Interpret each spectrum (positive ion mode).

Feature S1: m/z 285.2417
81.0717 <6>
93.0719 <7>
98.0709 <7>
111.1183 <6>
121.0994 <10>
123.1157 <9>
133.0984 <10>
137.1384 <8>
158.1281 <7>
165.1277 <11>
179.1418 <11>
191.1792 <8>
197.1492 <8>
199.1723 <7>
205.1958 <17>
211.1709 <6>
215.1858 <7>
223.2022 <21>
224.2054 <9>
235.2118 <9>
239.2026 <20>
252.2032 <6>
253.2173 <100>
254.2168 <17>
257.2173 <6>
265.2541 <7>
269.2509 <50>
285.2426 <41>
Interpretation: Ion formula probably C17H33O3+. It comes off at 413 s.
Assigned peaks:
- 285.2426 precursor
- 253.2173 C16H29O2+
- 239.2026 C15H27O2+
- 211.1709 C13H23O2+
- 205.1958 C15H25+
- 191.1792 C14H23+
- 123.1157 C9H15+
Ranked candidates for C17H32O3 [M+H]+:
- methyl 15-oxohexadecanoate, COC(=O)CCCCCCCCCCCCCC(C)=O 0.10
- methyl 3-oxohexadecanoate, CCCCCCCCCCCCCC(=O)CC(=O)OC 0.08
- Methyl 8-oxohexadecanoate, CCCCCCCCC(=O)CCCCCCC(=O)OC 0.06
- methyl 9-oxo-hexadecanoate, CCCCCCCC(=O)CCCCCCCC(=O)OC 0.05
- not listed 0.71

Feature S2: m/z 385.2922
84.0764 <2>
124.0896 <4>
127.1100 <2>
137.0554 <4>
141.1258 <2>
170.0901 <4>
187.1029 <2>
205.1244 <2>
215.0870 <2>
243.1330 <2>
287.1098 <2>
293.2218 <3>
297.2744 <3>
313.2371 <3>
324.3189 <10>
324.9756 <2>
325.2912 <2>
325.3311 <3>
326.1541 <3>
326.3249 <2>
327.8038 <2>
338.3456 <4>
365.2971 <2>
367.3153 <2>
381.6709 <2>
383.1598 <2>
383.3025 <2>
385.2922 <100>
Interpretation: Composition C20H42NaO5+; not identified further. Another ion of the same compound would help confirm this. It comes off at 405 s.

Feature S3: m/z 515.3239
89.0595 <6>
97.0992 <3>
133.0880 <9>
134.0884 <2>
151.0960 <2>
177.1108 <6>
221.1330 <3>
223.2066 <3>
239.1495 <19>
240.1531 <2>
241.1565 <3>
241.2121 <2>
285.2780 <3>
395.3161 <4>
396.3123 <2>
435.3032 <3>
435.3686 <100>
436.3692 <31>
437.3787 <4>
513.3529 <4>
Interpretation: [M+H]+ of C24H50O9S; a weak lead is CCCCCCCCCCCCCCOCCOCCOCCOCCOCCOS(=O)(=O)O or something close to it. Class: Organic sulfuric acids and derivatives. It comes off at 414 s.
Assigned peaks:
- 435.3686 C24H51O6+
- 239.1495 C10H23O6+
- 177.1108 C8H17O4+
- 89.0595 C4H9O2+
Ranked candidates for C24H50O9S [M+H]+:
- CCCCCCCCCCCCCCOCCOCCOCCOCCOCCOS(=O)(=O)O 0.60
- not listed 0.40

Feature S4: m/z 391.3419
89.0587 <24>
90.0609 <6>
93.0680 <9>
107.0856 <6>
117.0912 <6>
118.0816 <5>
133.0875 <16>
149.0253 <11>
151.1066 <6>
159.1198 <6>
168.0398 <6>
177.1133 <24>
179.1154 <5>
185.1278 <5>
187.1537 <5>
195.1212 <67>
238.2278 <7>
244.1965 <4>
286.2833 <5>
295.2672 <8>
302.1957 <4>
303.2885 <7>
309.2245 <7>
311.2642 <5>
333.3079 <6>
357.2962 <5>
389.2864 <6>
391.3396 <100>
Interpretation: Likely formula C22H46O5 ([M+H]+, ion C22H47O5+). It comes off at 410 s.
Assigned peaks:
- 391.3396 precursor
- 303.2885 C18H39O3+
- 195.1212 C8H19O5+
- 117.0912 C6H13O2+
- 107.0856 C8H11+
Ranked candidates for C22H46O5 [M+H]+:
- 2-[2-[2-(2-tetradecoxyethoxy)ethoxy]ethoxy]ethanol, CCCCCCCCCCCCCCOCCOCCOCCOCCO 0.38
- 2-[2-[2-(2-tetradecan-6-yloxyethoxy)ethoxy]ethoxy]ethanol, CCCCCCCCC(CCCCC)OCCOCCOCCOCCO 0.05
- 2-[2-[2-(2-tetradecan-7-yloxyethoxy)ethoxy]ethoxy]ethanol, CCCCCCCC(CCCCCC)OCCOCCOCCOCCO 0.03
- not listed 0.54

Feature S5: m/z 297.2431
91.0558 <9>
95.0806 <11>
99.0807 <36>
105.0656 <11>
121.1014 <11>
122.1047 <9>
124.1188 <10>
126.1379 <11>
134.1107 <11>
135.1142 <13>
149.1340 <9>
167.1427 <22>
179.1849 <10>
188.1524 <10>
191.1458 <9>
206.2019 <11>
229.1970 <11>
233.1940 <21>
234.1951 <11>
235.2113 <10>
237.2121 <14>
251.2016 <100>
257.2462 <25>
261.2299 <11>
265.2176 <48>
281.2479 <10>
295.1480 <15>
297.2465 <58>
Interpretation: Tentative formulas, best first: C18H33O3+, score 0.60. Assuming C18H33O3+: fragment formulas: 265.2176 C17H29O2+, 251.2016 C16H27O2+, 229.1970 C17H25+, 167.1427 C11H19O+, 121.1014 C9H13+, 99.0807 C6H11O+. Mass differences fit CH4O to 265.2176, C2H6O to 251.2016. It comes off at 417 s.

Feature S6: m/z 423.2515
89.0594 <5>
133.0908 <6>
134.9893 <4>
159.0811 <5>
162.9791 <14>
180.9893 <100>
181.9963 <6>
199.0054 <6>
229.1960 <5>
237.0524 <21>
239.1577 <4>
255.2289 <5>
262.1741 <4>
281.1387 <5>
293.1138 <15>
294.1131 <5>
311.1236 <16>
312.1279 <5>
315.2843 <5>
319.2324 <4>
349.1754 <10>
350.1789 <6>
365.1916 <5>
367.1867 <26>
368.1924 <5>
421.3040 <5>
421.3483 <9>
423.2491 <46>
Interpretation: [M+H]+ of C20H39O7P, probably dibutyl 2-dibutoxyphosphorylbutanedioate, CCCCOC(=O)CC(C(=O)OCCCC)P(=O)(OCCCC)OCCCC. It comes off at 410 s.
Assigned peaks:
- 423.2491 precursor
- 367.1867 C16H32O7P+
- 349.1754 C16H30O6P+
- 311.1236 C12H24O7P+
- 293.1138 C12H22O6P+
- 237.0524 C8H14O6P+
- 229.1960 C17H25+
- 180.9893 C4H6O6P+
- 162.9791 C4H4O5P+
- 159.0811 C11H11O+
- 89.0594 C4H9O2+
Ranked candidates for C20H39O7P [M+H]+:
- dibutyl 2-dibutoxyphosphorylbutanedioate, CCCCOC(=O)CC(C(=O)OCCCC)P(=O)(OCCCC)OCCCC 0.73
- not listed 0.27

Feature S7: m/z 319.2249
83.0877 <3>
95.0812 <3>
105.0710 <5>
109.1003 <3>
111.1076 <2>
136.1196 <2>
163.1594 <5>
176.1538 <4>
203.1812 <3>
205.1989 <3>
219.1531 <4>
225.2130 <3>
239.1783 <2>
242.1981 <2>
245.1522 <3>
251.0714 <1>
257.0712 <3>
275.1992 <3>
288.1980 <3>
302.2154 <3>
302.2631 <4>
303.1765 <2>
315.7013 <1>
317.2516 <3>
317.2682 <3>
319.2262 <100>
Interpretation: Ion formula probably C20H31O3+. A better scan would help confirm this. It comes off at 417 s.

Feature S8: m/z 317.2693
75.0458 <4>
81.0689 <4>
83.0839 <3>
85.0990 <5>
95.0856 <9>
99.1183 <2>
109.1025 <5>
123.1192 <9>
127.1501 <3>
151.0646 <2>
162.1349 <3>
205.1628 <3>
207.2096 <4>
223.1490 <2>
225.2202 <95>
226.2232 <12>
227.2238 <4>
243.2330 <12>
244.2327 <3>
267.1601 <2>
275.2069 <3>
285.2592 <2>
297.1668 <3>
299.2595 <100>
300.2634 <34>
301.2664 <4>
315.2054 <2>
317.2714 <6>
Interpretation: Probably MG 15:0, C18H36O4, as [M+H]+. It comes off at 415 s.
Assigned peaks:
- 317.2714 precursor
- 299.2595 C18H35O3+
- 243.2330 C15H31O2+
- 225.2202 C15H29O+
- 207.2096 C15H27+
- 109.1025 C8H13+
- 95.0856 C7H11+

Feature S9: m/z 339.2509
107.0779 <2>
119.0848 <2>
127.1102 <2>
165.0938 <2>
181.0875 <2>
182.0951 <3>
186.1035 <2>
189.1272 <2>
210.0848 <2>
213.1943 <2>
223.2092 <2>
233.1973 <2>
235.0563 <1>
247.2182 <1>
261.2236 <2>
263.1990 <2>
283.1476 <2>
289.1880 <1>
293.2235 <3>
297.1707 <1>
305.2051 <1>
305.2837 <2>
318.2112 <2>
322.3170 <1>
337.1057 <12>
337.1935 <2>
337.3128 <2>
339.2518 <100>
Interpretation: Ion formula probably C20H35O4+. A better scan would help confirm this. It comes off at 414 s.

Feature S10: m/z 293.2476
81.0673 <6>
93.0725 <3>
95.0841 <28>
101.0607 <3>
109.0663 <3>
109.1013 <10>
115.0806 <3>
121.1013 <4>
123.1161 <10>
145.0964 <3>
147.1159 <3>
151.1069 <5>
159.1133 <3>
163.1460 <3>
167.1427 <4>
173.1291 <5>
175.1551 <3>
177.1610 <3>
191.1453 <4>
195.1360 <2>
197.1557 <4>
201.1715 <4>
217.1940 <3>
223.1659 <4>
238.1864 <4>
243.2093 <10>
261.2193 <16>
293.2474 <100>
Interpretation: Composition C19H33O2+; not identified further. It comes off at 409 s.

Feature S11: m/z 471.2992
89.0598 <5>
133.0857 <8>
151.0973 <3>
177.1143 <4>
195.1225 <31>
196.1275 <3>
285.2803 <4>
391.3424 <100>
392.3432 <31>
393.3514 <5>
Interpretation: [M+H]+ of C22H46O8S; probably CCCCCCCCCCCCCCOCCOCCOCCOCCOS(=O)(=O)O or a near isomer. Class: Organic sulfuric acids and derivatives. It comes off at 407 s.
Assigned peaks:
- 391.3424 C22H47O5+
- 285.2803 C18H37O2+
- 195.1225 C8H19O5+
- 133.0857 C6H13O3+
- 89.0598 C4H9O2+
Ranked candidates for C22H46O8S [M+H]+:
- CCCCCCCCCCCCCCOCCOCCOCCOCCOS(=O)(=O)O 0.71
- not listed 0.29

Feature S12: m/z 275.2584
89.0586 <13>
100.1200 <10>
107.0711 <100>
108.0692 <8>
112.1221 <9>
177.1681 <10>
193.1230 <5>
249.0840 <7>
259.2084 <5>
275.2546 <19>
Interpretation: [M+H]+ of C16H34O3; a weak lead is 2-(2-dodecoxyethoxy)ethanol, CCCCCCCCCCCCOCCOCCO or something close to it. A better scan would help confirm this. It comes off at 405 s.
Assigned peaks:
- 107.0711 C4H11O3+
Ranked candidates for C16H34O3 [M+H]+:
- 2-(2-dodecoxyethoxy)ethanol, CCCCCCCCCCCCOCCOCCO 0.62
- not listed 0.38

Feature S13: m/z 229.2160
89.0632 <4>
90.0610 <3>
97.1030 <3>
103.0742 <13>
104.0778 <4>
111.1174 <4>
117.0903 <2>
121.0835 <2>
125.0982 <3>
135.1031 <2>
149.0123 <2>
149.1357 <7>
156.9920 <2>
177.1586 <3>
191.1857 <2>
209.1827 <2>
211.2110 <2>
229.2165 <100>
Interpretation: Likely formula C14H28O2 ([M+H]+, ion C14H29O2+). It comes off at 418 s.

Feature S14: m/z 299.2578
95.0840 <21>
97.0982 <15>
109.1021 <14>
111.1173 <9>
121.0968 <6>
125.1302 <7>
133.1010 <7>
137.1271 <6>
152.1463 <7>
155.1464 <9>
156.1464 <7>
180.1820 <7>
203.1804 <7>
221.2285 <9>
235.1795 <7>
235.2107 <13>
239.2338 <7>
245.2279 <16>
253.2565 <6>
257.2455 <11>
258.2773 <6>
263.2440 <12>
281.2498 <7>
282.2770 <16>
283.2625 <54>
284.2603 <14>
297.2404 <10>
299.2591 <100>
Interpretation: Composition C18H35O3+; not identified further. It comes off at 406 s.

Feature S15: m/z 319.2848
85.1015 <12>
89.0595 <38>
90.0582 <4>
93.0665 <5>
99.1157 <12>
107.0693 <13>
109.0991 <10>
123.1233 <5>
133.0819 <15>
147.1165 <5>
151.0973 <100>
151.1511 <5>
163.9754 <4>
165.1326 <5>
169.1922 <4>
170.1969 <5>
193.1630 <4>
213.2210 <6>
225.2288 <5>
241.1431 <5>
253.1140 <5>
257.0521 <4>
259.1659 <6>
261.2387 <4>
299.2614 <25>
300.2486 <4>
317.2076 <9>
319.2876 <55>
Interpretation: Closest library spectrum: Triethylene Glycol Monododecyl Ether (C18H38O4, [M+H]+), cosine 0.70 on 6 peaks; too weak to name it. Tentative formulas, best first: C18H39O4+, score 0.49. Low-mass fragments fit 107.0693 C4H11O3+, 99.1157 C7H15+, 89.0595 C4H9O2+, 85.1015 C6H13+. Commonly read as 89.0595 (polyethylene glycol unit), though other structures fit. It comes off at 404 s.

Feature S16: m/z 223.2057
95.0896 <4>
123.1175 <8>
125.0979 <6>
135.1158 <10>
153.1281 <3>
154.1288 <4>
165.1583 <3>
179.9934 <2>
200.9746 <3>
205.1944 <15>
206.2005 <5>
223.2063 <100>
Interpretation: Likely formula C15H26O ([M+H]+, ion C15H27O+). It comes off at 413 s.
Assigned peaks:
- 223.2063 precursor
- 205.1944 C15H25+
- 153.1281 C10H17O+
- 135.1158 C10H15+
- 123.1175 C9H15+
Ranked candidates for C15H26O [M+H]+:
- Pogostol, C=C(C)C1CCC(C)(O)C2CCC(C)C2C1 0.11
- 11-Selinen-4alpha-ol, C=C(C)C1CCC2(C)CCCC(C)(O)C2C1 0.07
- not listed 0.82

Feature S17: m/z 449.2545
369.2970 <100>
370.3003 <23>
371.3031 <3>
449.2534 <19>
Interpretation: [M+Na]+ of C20H42O7S; probably 2-[2-(2-tetradecoxyethoxy)ethoxy]ethyl hydrogen sulfate, CCCCCCCCCCCCCCOCCOCCOCCOS(=O)(=O)O or a near isomer. Class: Organic sulfuric acids and derivatives. It comes off at 407 s.
Assigned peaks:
- 449.2534 precursor
- 369.2970 C20H42NaO4+
Ranked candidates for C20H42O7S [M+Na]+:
- 2-[2-(2-tetradecoxyethoxy)ethoxy]ethyl hydrogen sulfate, CCCCCCCCCCCCCCOCCOCCOCCOS(=O)(=O)O 0.79
- not listed 0.21

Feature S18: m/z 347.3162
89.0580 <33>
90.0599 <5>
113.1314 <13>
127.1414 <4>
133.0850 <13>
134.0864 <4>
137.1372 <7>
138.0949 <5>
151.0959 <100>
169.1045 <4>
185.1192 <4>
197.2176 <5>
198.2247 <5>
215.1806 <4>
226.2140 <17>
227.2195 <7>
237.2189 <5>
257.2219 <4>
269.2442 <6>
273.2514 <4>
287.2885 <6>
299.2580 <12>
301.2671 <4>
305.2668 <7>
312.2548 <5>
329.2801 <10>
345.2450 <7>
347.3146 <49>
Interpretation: Likely formula C20H42O4 ([M+H]+, ion C20H43O4+). Class: Organooxygen compounds. It comes off at 407 s.
Assigned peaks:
- 347.3146 precursor
- 305.2668 C17H37O4+
- 299.2580 C18H35O3+
- 151.0959 C6H15O4+
- 113.1314 C8H17+
Ranked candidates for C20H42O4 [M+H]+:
- 2-[2-(2-tetradecoxyethoxy)ethoxy]ethanol, CCCCCCCCCCCCCCOCCOCCOCCO 0.44
- 1-[2-[2-(2-heptoxyethoxy)ethoxy]ethoxy]heptane, CCCCCCCOCCOCCOCCOCCCCCCC 0.03
- not listed 0.53

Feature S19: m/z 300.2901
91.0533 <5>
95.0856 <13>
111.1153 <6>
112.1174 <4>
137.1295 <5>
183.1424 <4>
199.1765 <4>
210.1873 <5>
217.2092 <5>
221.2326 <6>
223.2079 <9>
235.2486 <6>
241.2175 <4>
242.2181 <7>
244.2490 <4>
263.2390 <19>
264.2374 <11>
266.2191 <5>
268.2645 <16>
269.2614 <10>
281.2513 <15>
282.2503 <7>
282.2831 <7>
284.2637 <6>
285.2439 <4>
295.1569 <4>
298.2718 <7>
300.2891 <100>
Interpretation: Ion formula probably C18H38NO2+. It comes off at 410 s.

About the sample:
Species: Homo sapiens
Mass spectrometer: maXis
Preparation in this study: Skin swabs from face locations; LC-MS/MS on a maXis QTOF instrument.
Time: day 1, 4 hours after first use
Treatment: Colgate facial cleanser
Material: facial skin swab
Dataset: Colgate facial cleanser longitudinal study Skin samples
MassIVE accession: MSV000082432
